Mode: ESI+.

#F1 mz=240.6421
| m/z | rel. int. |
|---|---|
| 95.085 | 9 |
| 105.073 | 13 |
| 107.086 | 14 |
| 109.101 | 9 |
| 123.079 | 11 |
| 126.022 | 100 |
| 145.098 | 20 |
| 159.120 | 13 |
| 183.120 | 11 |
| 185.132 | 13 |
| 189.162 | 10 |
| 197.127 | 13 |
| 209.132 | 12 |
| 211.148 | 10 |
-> Not annotated. Retention time: 4.3 min.

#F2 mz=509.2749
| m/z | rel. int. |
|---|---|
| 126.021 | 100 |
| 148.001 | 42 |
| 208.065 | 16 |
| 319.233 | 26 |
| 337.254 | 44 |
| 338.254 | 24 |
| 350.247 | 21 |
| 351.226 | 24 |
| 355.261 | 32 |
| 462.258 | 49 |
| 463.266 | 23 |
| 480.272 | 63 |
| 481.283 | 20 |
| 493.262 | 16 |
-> Ranked ion formulas (unconfirmed): C28H37N4O5+ (score 0.21, explains 85%). Retention time: 4.4 min.

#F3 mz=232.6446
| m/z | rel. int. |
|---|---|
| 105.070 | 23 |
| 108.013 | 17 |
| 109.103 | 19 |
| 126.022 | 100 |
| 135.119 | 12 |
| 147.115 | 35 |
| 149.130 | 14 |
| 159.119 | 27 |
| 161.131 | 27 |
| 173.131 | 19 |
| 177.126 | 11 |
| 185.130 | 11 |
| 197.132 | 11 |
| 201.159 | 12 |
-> Not annotated. Retention time: 4.6 min.

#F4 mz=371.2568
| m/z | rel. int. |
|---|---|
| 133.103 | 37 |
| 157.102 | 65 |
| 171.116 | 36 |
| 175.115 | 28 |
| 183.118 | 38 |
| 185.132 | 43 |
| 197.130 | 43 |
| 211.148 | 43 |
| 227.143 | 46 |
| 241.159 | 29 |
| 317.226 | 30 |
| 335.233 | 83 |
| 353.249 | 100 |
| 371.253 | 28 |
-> The ion is C24H35O3+. Retention time: 4.7 min.

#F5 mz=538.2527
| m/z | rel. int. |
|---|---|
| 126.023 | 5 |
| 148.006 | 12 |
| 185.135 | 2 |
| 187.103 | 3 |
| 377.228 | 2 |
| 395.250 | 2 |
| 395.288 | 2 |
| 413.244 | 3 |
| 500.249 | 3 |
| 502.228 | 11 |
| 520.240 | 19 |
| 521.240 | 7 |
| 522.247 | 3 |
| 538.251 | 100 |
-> Mass differences fit H2O to 520.240. Retention time: 4.7 min.

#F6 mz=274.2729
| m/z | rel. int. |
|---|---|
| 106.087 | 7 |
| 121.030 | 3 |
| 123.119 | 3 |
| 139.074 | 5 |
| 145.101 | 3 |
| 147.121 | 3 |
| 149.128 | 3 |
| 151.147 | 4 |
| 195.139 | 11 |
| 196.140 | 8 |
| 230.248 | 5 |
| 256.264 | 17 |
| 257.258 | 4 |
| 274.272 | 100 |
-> Tentative composition C16H36NO2+. Retention time: 4.8 min.

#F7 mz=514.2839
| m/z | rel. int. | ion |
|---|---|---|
| 126.021 | 30 | C2H8NO3S+ |
| 161.132 | 13 | C12H17+ |
| 199.148 | 14 | C15H19+ |
| 201.160 | 17 |  |
| 208.063 | 26 | C7H14NO4S+ |
| 215.178 | 16 | C16H23+ |
| 227.146 | 14 | C13H23OS+ |
| 227.175 | 13 |  |
| 229.161 | 12 | C13H25OS+ |
| 337.250 | 23 | C24H33O+ |
| 339.267 | 27 | C24H35O+ |
| 353.245 | 15 | C24H33O2+ |
| 462.266 | 21 |  |
| 464.281 | 100 |  |
-> Tentative composition C26H44NO7S+. A better scan would help confirm this. Retention time: 4.8 min.
Structure candidates for C26H43NO7S [M+H]+, most likely first: 7-oxo-taurodeoxycholate, CC(CCC(=O)NCCS(=O)(=O)O)C1CCC2C3C(=O)CC4CC(O)CCC4(C)C3CC(O)C12C, p=0.08; CC(CCC(=O)NCCS(=O)(=O)O)C1CCC2C3C(O)CC4CC(=O)CCC4(C)C3CC(O)C12C, p=0.03; not listed, p=0.89

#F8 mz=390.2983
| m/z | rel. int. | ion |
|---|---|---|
| 145.100 | 29 | C11H13+ |
| 149.023 | 33 | C8H5O3+ |
| 159.116 | 31 | C12H15+ |
| 173.132 | 25 | C13H17+ |
| 185.133 | 29 |  |
| 199.148 | 51 | C15H19+ |
| 213.165 | 33 |  |
| 223.149 | 26 |  |
| 227.143 | 35 |  |
| 241.160 | 25 |  |
| 319.243 | 43 | C24H31+ (H9NO3 lost) |
| 337.251 | 100 | C24H33O+ (2 H2O + NH3 lost) |
| 338.255 | 26 |  |
| 355.262 | 55 | C24H35O2+ (H2O + NH3 lost) |
-> Tentatively CC(CCC(N)=O)C1CCC2C3C(=O)CC4CC(O)CCC4(C)C3CCC12C (C24H39NO3, [M+H]+). Class: Steroids and steroid derivatives. Retention time: 4.8 min.
Structure candidates for C24H39NO3 [M+H]+, most likely first: CC(CCC(N)=O)C1CCC2C3C(=O)CC4CC(O)CCC4(C)C3CCC12C, p=0.54; not listed, p=0.46

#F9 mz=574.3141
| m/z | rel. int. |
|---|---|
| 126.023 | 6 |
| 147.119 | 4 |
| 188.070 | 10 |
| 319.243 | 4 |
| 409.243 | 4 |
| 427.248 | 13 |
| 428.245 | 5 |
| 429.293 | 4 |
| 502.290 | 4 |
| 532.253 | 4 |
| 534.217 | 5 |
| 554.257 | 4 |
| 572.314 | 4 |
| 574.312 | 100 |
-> Ranked ion formulas (unconfirmed): C28H49NO9P+ (score 0.16, explains 72%). Retention time: 4.8 min.

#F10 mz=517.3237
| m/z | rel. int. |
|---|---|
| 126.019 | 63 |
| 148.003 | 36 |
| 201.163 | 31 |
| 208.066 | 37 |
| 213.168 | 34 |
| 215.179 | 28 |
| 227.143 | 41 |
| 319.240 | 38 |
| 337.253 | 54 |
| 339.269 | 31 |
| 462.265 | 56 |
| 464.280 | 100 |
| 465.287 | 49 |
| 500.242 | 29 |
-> Unassigned. Retention time: 4.9 min.

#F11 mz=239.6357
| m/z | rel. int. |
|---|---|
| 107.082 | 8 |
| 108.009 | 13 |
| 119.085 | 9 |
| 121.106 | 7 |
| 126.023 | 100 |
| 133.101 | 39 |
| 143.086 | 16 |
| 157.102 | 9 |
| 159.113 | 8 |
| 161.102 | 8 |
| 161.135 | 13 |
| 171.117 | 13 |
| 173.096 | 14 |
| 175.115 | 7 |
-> Unknown. Retention time: 4.9 min.

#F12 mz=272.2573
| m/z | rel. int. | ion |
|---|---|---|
| 95.072 | 6 |  |
| 95.088 | 9 |  |
| 107.085 | 6 | C8H11+ |
| 159.118 | 7 |  |
| 224.239 | 53 |  |
| 225.240 | 14 |  |
| 230.118 | 5 |  |
| 234.217 | 6 |  |
| 236.194 | 7 |  |
| 236.237 | 45 | C16H30N+ (2 H2O lost) |
| 237.234 | 11 |  |
| 254.247 | 100 | C16H32NO+ (H2O lost) |
| 255.241 | 13 |  |
| 256.257 | 6 |  |
-> C16H34NO2+; most likely C16H33NO2 as [M+H]+. No structure assigned. A better scan would help confirm this. Retention time: 4.9 min.

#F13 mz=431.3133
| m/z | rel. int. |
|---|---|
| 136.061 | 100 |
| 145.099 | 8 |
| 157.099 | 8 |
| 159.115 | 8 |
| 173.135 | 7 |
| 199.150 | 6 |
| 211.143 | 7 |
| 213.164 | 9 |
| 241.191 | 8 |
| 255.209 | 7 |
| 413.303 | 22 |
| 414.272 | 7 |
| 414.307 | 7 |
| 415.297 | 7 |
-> The ion is C27H43O4+. Some main peaks are unassigned, so the spectrum may be mixed. Retention time: 5.0 min.

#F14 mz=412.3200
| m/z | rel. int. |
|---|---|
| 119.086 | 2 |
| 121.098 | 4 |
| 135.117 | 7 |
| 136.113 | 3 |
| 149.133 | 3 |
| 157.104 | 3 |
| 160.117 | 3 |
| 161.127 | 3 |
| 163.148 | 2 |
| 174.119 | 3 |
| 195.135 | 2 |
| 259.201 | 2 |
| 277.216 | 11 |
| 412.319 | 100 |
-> Tentative composition C27H42NO2+. Retention time: 5.1 min.

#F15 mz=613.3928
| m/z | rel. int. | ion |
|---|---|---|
| 123.118 | 11 |  |
| 141.017 | 22 | C6H5O4+ |
| 147.116 | 11 | C11H15+ |
| 149.133 | 10 |  |
| 159.117 | 10 | C12H15+ |
| 161.132 | 12 | C12H17+ |
| 201.161 | 11 |  |
| 203.179 | 12 | C15H23+ |
| 215.182 | 18 |  |
| 255.213 | 13 |  |
| 257.226 | 11 | C19H29+ |
| 365.314 | 26 |  |
| 383.328 | 100 | C27H43O+ |
| 384.333 | 24 |  |
-> C33H57O10+; most likely C33H56O10 as [M+H]+. No structure assigned. Class: Steroids and steroid derivatives. A better scan would help confirm this. Retention time: 5.1 min.
Structure candidates for C33H56O10 [M+H]+, most likely first: cholestane-3,7,12,25-tetrol-3-glucuronide, CC(CCCC(C)(C)O)C1CCC2C3C(O)CC4CC(OC5OC(C(=O)O)C(O)C(O)C5O)CCC4(C)C3CC(O)C12C, p=0.41; CC(C)CC(CC(C)C1CCC2C3C(O)CC4CC(O)CCC4(C)C3CC(O)C12C)OC1OC(C(=O)O)C(O)C(O)C1O, p=0.05; not listed, p=0.54

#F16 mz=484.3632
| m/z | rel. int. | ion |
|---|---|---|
| 121.104 | 7 |  |
| 126.024 | 14 |  |
| 171.118 | 8 |  |
| 199.147 | 9 | C15H19+ |
| 201.157 | 7 |  |
| 208.062 | 6 |  |
| 213.162 | 8 | C16H21+ |
| 215.179 | 9 | C16H23+ |
| 227.182 | 10 |  |
| 367.299 | 7 | C26H39O+ |
| 413.303 | 100 | C27H41O3+ (H9NO3 lost) |
| 414.305 | 24 |  |
| 431.315 | 16 | C27H43O4+ (2 H2O + NH3 lost) |
| 432.317 | 6 |  |
-> [M+NH4]+ of C27H46O6; probably CC(CCCC(CO)C(=O)O)C1CCC2C3C(O)CC4CC(O)CCC4(C)C3CC(O)C12C or a near isomer. A better scan would help confirm this. Retention time: 5.2 min.
Structure candidates for C27H46O6 [M+NH4]+, most likely first: CC(CCC(O)C(C)C(=O)O)C1CCC2C3C(O)CC4CC(O)CCC4(C)C3CC(O)C12C, p=0.24; CC(CCCC(CO)C(=O)O)C1CCC2C3C(O)CC4CC(O)CCC4(C)C3CC(O)C12C, p=0.10; CC(CCCC(C)(O)C(=O)O)C1CCC2C3C(O)CC4CC(O)CCC4(C)C3CC(O)C12C, p=0.07; CC(CCC(O)C(C)C(=O)O)C1C(O)CC2C3C(O)CC4CC(O)CCC4(C)C3CCC21C, p=0.05; CCC1C(O)C2C(CC(O)C3(C)C(C(C)CC(CO)C(=O)O)CCC23)C2(C)CCC(O)CC12, p=0.04; not listed, p=0.50

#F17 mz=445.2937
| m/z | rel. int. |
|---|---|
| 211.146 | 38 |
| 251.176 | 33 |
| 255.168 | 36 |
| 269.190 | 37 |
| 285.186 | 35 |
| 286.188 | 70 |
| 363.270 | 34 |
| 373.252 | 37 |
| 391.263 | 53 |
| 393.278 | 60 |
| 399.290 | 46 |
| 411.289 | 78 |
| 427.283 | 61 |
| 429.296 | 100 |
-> Tentative composition C27H41O5+. Retention time: 5.2 min.

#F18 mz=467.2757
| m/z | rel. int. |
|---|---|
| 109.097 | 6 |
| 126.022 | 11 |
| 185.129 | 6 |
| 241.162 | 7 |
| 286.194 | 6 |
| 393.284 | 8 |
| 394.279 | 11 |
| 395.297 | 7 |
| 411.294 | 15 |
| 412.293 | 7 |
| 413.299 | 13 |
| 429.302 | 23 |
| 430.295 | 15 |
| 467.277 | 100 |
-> Tentative composition C27H40NaO5+. This ion alone may not settle the call. Retention time: 5.3 min.

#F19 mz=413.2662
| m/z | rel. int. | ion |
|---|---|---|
| 109.101 | 3 | C8H13+ |
| 159.116 | 7 | C12H15+ |
| 161.131 | 5 |  |
| 199.146 | 4 |  |
| 231.179 | 4 |  |
| 319.245 | 4 |  |
| 337.249 | 6 |  |
| 338.254 | 7 |  |
| 355.259 | 8 | C22H36NaO2+ (C2H2O2 lost) |
| 356.269 | 6 |  |
| 357.270 | 10 |  |
| 411.218 | 6 |  |
| 411.317 | 4 |  |
| 413.267 | 100 | C24H38NaO4+ precursor |
-> C24H38NaO4+; most likely C24H38O4 as [M+Na]+. No structure assigned. Class: Steroids and steroid derivatives. Retention time: 5.3 min.
Structure candidates for C24H38O4 [M+Na]+, most likely first: 3a,7k-chenodeoxy-cholic-acid, CC(CCC(=O)O)C1CCC2C3C(=O)CC4CC(O)CCC4(C)C3CCC12C, p=0.30; 12alpha-hydroxy-3-oxo-5beta-cholan-24-oate, CC(CCC(=O)O)C1CCC2C3CCC4CC(=O)CCC4(C)C3CC(O)C12C, p=0.13; 7alpha-hydroxy-3-oxo-5beta-cholan-24-oate, CC(CCC(=O)O)C1CCC2C3C(O)CC4CC(=O)CCC4(C)C3CCC12C, p=0.06; 12-Ketolithocholic acid, CC(CCC(=O)O)C1CCC2C3CCC4CC(O)CCC4(C)C3CC(=O)C12C, p=0.06; not listed, p=0.45

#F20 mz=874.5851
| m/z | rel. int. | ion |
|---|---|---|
| 126.021 | 6 | C2H8NO3S+ |
| 302.135 | 3 |  |
| 323.276 | 3 |  |
| 341.285 | 11 |  |
| 342.285 | 3 |  |
| 466.296 | 100 |  |
| 467.301 | 30 |  |
| 468.296 | 8 |  |
| 484.311 | 2 |  |
-> C50H84NO9S+; most likely C50H83NO9S as [M+H]+. No structure assigned. Retention time: 5.3 min.

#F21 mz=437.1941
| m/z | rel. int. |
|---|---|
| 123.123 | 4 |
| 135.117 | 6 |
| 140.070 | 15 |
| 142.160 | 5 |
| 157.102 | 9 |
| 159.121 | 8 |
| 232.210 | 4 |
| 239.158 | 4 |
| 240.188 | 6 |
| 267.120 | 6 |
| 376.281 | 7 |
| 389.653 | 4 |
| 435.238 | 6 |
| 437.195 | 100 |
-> Tentative composition C24H30NaO6+. A better scan would help confirm this. Retention time: 5.4 min.

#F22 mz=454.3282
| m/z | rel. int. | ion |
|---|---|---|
| 104.107 | 63 | C5H14NO+ |
| 105.110 | 4 |  |
| 125.000 | 21 | C2H6O4P+ |
| 184.073 | 100 | C5H15NO4P+ |
| 185.076 | 6 |  |
| 454.328 | 16 | C22H49NO6P+ precursor |
-> Likely the lipid LPC O-14:0 (C22H48NO6P, [M+H]+). Retention time: 5.5 min.

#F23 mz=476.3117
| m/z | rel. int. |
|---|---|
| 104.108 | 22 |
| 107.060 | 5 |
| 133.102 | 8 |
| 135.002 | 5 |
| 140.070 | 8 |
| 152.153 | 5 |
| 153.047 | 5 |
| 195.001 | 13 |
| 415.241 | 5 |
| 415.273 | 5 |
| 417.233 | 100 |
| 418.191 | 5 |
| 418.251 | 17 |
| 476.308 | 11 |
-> Tentative composition C22H48NNaO6P+. A better scan would help confirm this. Some main peaks are unassigned, so the spectrum may be mixed. Retention time: 5.5 min.

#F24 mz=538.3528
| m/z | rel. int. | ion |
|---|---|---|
| 120.080 | 52 | C8H10N+ |
| 121.087 | 7 |  |
| 148.004 | 12 |  |
| 149.057 | 6 |  |
| 166.085 | 100 | C9H12NO2+ |
| 167.092 | 11 |  |
| 211.146 | 5 | C16H19+ |
| 227.142 | 5 | C16H19O+ |
| 251.175 | 5 |  |
| 319.237 | 10 |  |
| 337.243 | 10 |  |
| 355.264 | 9 | C24H35O2+ |
| 481.239 | 11 |  |
| 520.334 | 5 |  |
-> Tentatively 7-oxophenylalaninolithocholic acid, CC(CCC(=O)NC(Cc1ccccc1)C(=O)O)C1CCC2C3C(=O)CC4CC(O)CCC4(C)C3CCC12C (C33H47NO5, [M+H]+). Retention time: 5.6 min.
Structure candidates for C33H47NO5 [M+H]+, most likely first: 7-oxophenylalaninolithocholic acid, CC(CCC(=O)NC(Cc1ccccc1)C(=O)O)C1CCC2C3C(=O)CC4CC(O)CCC4(C)C3CCC12C, p=0.66; not listed, p=0.34

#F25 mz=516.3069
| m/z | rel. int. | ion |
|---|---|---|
| 104.106 | 24 | C5H14NO+ |
| 125.001 | 10 |  |
| 126.023 | 16 |  |
| 146.981 | 9 |  |
| 184.074 | 100 | C5H15NO4P+ |
| 201.155 | 7 |  |
| 208.069 | 7 |  |
| 227.139 | 7 | C9H24O4P+ |
| 311.258 | 12 | C19H35O3+ |
| 337.246 | 7 |  |
| 457.187 | 10 |  |
| 457.232 | 39 | C23H38O7P+ (C3H9N lost) |
| 462.269 | 10 |  |
| 464.286 | 13 |  |
-> A weak lead: LPC 18:4, C26H46NO7P, [M+H]+. Retention time: 5.6 min.

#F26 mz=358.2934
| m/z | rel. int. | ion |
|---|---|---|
| 109.101 | 8 | C8H13+ |
| 114.055 | 29 | C5H8NO2+ |
| 140.070 | 13 | C7H10NO2+ |
| 262.253 | 7 | C18H32N+ (C2H8O4 lost) |
| 264.268 | 48 | C18H34N+ (C2H6O4 lost) |
| 265.270 | 15 |  |
| 266.284 | 12 | C18H36N+ (C2H4O4 lost) |
| 276.266 | 21 | C19H34N+ (CH6O4 lost) |
| 294.280 | 25 |  |
| 310.271 | 100 |  |
| 311.279 | 24 |  |
| 322.273 | 52 | C20H36NO2+ (2 H2O lost) |
| 323.276 | 7 |  |
| 340.278 | 37 |  |
-> The ion is C20H40NO4+. Retention time: 5.6 min.

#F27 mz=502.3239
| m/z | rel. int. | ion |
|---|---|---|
| 104.108 | 38 | C5H14NO+ |
| 146.985 | 14 | C4H4O4P+ |
| 175.152 | 8 |  |
| 189.167 | 11 |  |
| 201.167 | 16 |  |
| 208.069 | 8 | C5H16NNaO4P+ |
| 216.181 | 9 |  |
| 262.234 | 7 |  |
| 321.247 | 7 |  |
| 328.147 | 6 |  |
| 443.249 | 100 | C21H41NaO6P+ (C3H9N lost) |
| 444.257 | 9 |  |
| 445.251 | 7 |  |
| 464.271 | 17 |  |
-> A weak lead: LPC O-16:1, C24H50NO6P, [M+Na]+. Retention time: 5.7 min.

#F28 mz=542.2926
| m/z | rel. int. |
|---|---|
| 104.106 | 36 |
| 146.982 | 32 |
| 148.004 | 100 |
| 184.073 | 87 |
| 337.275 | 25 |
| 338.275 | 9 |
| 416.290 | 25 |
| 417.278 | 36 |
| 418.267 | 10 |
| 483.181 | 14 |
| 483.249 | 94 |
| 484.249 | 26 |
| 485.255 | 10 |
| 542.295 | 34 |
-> Fragments with one fitting formula: 104.106 C5H14NO+. Retention time: 5.7 min.

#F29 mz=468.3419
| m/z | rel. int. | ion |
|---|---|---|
| 104.106 | 46 | C5H14NO+ |
| 105.115 | 10 |  |
| 107.087 | 5 |  |
| 120.078 | 6 |  |
| 125.000 | 25 | C2H6O4P+ |
| 133.101 | 6 | C10H13+ |
| 145.110 | 5 |  |
| 184.025 | 17 |  |
| 184.073 | 100 | C5H15NO4P+ |
| 185.067 | 9 |  |
| 240.098 | 5 | C8H19NO5P+ |
| 264.277 | 6 |  |
| 427.239 | 7 |  |
| 468.338 | 16 | C23H51NO6P+ precursor |
-> A weak lead: LPC O-15:0, C23H50NO6P, [M+H]+. Retention time: 5.8 min.

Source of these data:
Source given for the study: animalia
Acquired on: maXis
Preparation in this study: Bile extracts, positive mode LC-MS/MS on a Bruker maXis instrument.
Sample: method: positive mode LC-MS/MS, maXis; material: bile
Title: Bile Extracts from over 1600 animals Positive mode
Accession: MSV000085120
